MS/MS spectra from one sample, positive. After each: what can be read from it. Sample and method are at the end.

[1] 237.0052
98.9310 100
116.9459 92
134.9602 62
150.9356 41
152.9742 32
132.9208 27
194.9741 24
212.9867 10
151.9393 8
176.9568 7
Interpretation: Reads as inorganic or metal-containing ion. tR 1.9 min.

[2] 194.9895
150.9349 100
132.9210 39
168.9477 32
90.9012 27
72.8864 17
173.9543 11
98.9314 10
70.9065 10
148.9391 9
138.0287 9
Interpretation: Reads as inorganic or metal-containing ion. tR 1.9 min.

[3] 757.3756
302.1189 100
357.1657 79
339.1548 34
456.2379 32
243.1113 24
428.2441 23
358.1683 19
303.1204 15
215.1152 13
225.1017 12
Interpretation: Unassigned. tR 2.7 min.

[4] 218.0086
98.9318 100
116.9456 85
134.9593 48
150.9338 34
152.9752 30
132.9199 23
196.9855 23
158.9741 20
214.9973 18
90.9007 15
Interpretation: Reads as inorganic or metal-containing ion. tR 3.0 min.

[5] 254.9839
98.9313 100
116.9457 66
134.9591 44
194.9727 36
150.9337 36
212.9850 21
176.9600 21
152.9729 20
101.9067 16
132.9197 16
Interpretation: Reads as inorganic or metal-containing ion. tR 3.0 min.

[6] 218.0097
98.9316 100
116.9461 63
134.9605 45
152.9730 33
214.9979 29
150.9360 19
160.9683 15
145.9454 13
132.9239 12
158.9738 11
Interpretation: Reads as inorganic or metal-containing ion. tR 3.6 min.

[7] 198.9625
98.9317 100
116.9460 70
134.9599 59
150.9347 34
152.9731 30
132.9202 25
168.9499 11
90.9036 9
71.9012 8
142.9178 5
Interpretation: Reads as inorganic or metal-containing ion. tR 3.8 min.

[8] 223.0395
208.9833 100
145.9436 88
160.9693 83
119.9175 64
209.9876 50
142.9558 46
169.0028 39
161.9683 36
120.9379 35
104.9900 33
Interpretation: Reads as inorganic or metal-containing ion. tR 4.1 min.

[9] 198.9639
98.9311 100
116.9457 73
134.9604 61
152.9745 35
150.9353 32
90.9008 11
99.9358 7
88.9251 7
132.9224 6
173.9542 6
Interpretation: Reads as inorganic or metal-containing ion. tR 4.4 min.

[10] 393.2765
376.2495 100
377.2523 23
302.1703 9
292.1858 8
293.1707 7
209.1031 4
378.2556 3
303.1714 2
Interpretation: Precursor loses NH3 to 376.2495. Ranked ion formulas (unconfirmed): C19H41N2O4S+ (score 0.19, explains 54%). tR 4.4 min.

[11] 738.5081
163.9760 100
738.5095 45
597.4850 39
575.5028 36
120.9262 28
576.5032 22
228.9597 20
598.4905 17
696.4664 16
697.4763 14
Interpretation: Tentative composition C39H74NNaO8P+. tR 5.4 min.

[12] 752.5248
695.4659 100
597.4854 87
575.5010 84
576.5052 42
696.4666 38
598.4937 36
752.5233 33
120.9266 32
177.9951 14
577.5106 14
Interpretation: Tentative composition C40H76NNaO8P+. tR 5.7 min.
Peak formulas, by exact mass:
695.4659 = C37H69NaO8P+ loss of C3H7N

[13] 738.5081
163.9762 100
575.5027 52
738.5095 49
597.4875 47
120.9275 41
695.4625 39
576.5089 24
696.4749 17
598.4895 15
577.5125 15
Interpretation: The ion is C39H74NNaO8P+. Class: Glycerophospholipids. This ion alone may not settle the call. tR 6.2 min.
Peak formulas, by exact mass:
695.4625 = C37H69NaO8P+ loss of C2H5N
738.5095 = C39H74NNaO8P+ precursor

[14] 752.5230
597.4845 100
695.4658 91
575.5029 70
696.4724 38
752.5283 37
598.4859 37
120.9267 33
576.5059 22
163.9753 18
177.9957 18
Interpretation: Tentative composition C40H76NNaO8P+. tR 6.3 min.
Peak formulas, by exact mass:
163.9753 = C3H3NO5P+
695.4658 = C37H69NaO8P+ loss of C3H7N
752.5283 = C40H76NNaO8P+ precursor

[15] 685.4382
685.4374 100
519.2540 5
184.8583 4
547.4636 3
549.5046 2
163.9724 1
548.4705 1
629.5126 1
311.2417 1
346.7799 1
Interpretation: The ion is C42H63NaO4P+. This ion alone may not settle the call. tR 6.7 min.

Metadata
Organism or sample type: Paenibacillus peoriae
Acquired on: impact HD
Medium: DSMZ medium 830
Setting: growth temperature 28 C
Strain: DSM 8320
Extract: water
Title: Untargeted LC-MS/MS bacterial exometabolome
